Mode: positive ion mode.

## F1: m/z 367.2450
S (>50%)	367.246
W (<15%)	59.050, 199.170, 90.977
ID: Ion formula probably C19H36NaO5+. Another ion of the same compound would help confirm this. Estimated probability 0.55. Elutes at 5.1 min.
Peaks:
  367.246 C19H36NaO5+ precursor
  199.170 C12H23O2+
  59.050 C3H7O+

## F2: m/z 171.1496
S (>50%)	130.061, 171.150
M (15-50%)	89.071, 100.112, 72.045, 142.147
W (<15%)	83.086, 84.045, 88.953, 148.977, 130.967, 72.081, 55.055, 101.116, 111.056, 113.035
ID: C9H19N2O+; most likely C9H18N2O as [M+H]+. No structure assigned. Estimated probability 0.92. Elutes at 5.1 min.
Peaks:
  171.150 C9H19N2O+ precursor
  100.112 C6H14N+ loss of C3H5NO
  89.071 C3H9N2O+ loss of C6H10
  84.045 C4H6NO+ loss of C5H13N
  83.086 C6H11+ loss of C3H8N2O
  72.045 C3H6NO+ loss of C6H13N

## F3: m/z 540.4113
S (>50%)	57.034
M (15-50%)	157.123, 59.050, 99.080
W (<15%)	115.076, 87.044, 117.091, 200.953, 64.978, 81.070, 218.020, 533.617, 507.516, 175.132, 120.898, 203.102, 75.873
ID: C27H58NO9+; most likely C27H54O9 as [M+NH4]+. No structure assigned. Estimated probability 0.87. Elutes at 5.1 min.
Possible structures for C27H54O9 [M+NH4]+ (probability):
  0.19 C=CCOCC(C)OCC(C)OCC(C)OCC(C)OCC(C)OCC(C)OCC(C)OCC(C)O (in silico)
  0.03 C=CCOC(C)COC(C)COC(C)COC(C)COC(C)COC(C)COC(C)COC(C)CO (in silico)
  0.78 not listed
Peaks:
  157.123 C9H17O2+
  117.091 C6H13O2+
  115.076 C6H11O2+
  99.080 C6H11O+
  87.044 C4H7O2+
  81.070 C6H9+
  59.050 C3H7O+
  57.034 C3H5O+

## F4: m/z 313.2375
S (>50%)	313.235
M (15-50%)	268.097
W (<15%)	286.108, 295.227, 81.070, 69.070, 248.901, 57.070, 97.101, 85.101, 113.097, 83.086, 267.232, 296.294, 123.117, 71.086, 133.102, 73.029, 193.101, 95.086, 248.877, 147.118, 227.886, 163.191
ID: Losses from the precursor: H2O to 295.227. By mass alone: 123.117 C9H15+, 97.101 C7H13+, 95.086 C7H11+, 85.101 C6H13+, 83.086 C6H11+, 81.070 C6H9+, 73.029 C3H5O2+, 71.086 C5H11+, 69.070 C5H9+, 57.070 C4H9+. Formula: undetermined. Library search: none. Elutes at 5.1 min.

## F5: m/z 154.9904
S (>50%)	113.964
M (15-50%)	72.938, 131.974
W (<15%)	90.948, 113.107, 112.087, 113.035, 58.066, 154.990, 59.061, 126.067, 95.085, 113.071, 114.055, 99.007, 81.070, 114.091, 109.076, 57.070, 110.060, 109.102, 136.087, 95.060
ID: Likely inorganic or metal-containing ion. Estimated probability 0.80. Elutes at 5.1 min.

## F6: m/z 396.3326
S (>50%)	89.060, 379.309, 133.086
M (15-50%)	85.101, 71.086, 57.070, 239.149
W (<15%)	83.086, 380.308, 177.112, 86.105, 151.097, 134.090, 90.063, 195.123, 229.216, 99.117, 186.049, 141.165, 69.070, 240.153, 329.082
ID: Tentatively 2-[2-[2-[2-(2-decoxyethoxy)ethoxy]ethoxy]ethoxy]ethanol, CCCCCCCCCCOCCOCCOCCOCCOCCO or a related isomer (C20H42O6, [M+NH4]+). Estimated probability 0.53. Elutes at 5.1 min.
Possible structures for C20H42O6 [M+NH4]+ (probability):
  0.48 2-[2-[2-[2-(2-decoxyethoxy)ethoxy]ethoxy]ethoxy]ethanol, CCCCCCCCCCOCCOCCOCCOCCOCCO
  0.06 CCCCC(C)CCCCOCCOCCOCCOCCOCCO
  0.05 CCCCCCC(C)CCOCCOCCOCCOCCOCCO
  0.04 CC(C)CCCCCCCOCCOCCOCCOCCOCCO
  0.04 CCCCCC(C)CCCOCCOCCOCCOCCOCCO
  0.33 not listed
Peaks:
  239.149 C10H23O6+
  177.112 C8H17O4+
  133.086 C6H13O3+
  89.060 C4H9O2+
  85.101 C6H13+
  83.086 C6H11+
  71.086 C5H11+
  57.070 C4H9+

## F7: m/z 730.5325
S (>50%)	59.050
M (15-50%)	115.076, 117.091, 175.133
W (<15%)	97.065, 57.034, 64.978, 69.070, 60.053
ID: Ion formula probably C36H76NO13+. Estimated probability 0.67. Elutes at 5.1 min.
Possible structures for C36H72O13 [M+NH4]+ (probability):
  0.12 CC(O)COC(C)COC(C)COC(C)COC(C)COC(C)COC(C)COC(C)COC(C)COC(C)COC(C)COCC1CO1 (in silico)
  0.88 not listed
Peaks:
  175.133 C9H19O3+
  117.091 C6H13O2+
  115.076 C6H11O2+
  97.065 C6H9O+
  59.050 C3H7O+
  57.034 C3H5O+

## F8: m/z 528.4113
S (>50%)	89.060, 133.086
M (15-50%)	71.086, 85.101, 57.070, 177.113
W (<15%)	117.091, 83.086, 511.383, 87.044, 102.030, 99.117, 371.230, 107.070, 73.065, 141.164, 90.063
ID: Tentatively CCCCCCCCCCOCCOCCOCCOCCOCCOCCOCCOCCO or a related isomer (C26H54O9, [M+NH4]+). Estimated probability 0.53. Elutes at 5.1 min.
Possible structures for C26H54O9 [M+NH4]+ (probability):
  0.47 CCCCCCCCCCOCCOCCOCCOCCOCCOCCOCCOCCO
  0.53 not listed
Peaks:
  511.383 C26H55O9+ loss of NH3
  177.113 C8H17O4+
  133.086 C6H13O3+
  117.091 C6H13O2+
  89.060 C4H9O2+
  85.101 C6H13+
  83.086 C6H11+
  71.086 C5H11+
  57.070 C4H9+

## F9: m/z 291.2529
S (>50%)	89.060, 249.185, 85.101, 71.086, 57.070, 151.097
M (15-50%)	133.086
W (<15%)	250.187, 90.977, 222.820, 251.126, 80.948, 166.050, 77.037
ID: Tentatively 2-[2-(2-decoxyethoxy)ethoxy]ethanol, CCCCCCCCCCOCCOCCOCCO or a related isomer (C16H34O4, [M+H]+). Estimated probability 0.64. Elutes at 5.1 min.
Possible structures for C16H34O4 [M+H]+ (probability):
  0.64 2-[2-(2-decoxyethoxy)ethoxy]ethanol, CCCCCCCCCCOCCOCCOCCO
  0.36 not listed
Peaks:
  151.097 C6H15O4+
  85.101 C6H13+
  71.086 C5H11+
  57.070 C4H9+

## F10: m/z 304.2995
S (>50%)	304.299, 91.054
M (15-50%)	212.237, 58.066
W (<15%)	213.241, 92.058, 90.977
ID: Likely Benzododecinium, CCCCCCCCCCCC[N+](C)(C)Cc1ccccc1 or a close isomer (C21H38N, [M]+). Class: Benzene and substituted derivatives. Estimated probability 0.83. Elutes at 5.1 min.
Possible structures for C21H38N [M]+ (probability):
  0.83 Benzododecinium, CCCCCCCCCCCC[N+](C)(C)Cc1ccccc1
  0.17 not listed
Peaks:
  304.299 C21H38N+ precursor
  212.237 C14H30N+ loss of C7H8
  91.054 C7H7+
  58.066 C3H8N+

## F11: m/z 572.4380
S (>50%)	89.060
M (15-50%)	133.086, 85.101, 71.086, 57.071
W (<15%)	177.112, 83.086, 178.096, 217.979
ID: Tentatively CCCCCCCCCCOCCOCCOCCOCCOCCOCCOCCOCCOCCO or a related isomer (C28H58O10, [M+NH4]+). Class: Organooxygen compounds. Estimated probability 0.53. Elutes at 5.1 min.
Possible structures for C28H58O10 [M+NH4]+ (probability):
  0.39 CCCCCCCCCCOCCOCCOCCOCCOCCOCCOCCOCCOCCO
  0.04 CC(C)CCCCCCCOCCOCCOCCOCCOCCOCCOCCOCCOCCO
  0.57 not listed
Peaks:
  177.112 C8H17O4+
  133.086 C6H13O3+
  89.060 C4H9O2+
  85.101 C6H13+
  83.086 C6H11+
  71.086 C5H11+
  57.071 C4H9+

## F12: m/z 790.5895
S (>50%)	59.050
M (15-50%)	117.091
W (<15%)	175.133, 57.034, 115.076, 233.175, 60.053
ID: [M+NH4]+ of C39H80O14, probably CC(O)COC(C)COC(C)COC(C)COC(C)COC(C)COC(C)COC(C)COC(C)COC(C)COC(C)COC(C)COC(C)CO. Class: Organooxygen compounds. Estimated probability 0.77. Elutes at 5.1 min.
Possible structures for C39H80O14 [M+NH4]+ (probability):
  0.77 CC(O)COC(C)COC(C)COC(C)COC(C)COC(C)COC(C)COC(C)COC(C)COC(C)COC(C)COC(C)COC(C)CO
  0.23 not listed
Peaks:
  175.133 C9H19O3+
  117.091 C6H13O2+
  115.076 C6H11O2+
  59.050 C3H7O+
  57.034 C3H5O+

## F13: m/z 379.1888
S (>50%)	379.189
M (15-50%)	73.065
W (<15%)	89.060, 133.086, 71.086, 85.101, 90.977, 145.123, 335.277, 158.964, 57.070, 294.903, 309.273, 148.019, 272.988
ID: By mass alone: 89.060 C4H9O2+, 85.101 C6H13+, 71.086 C5H11+, 57.070 C4H9+. Formula: undetermined. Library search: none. Elutes at 5.1 min.

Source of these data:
Acquired on: Q Exactive
Run type: blank
Method: C18 UHPLC, Q Exactive, positive mode
Study: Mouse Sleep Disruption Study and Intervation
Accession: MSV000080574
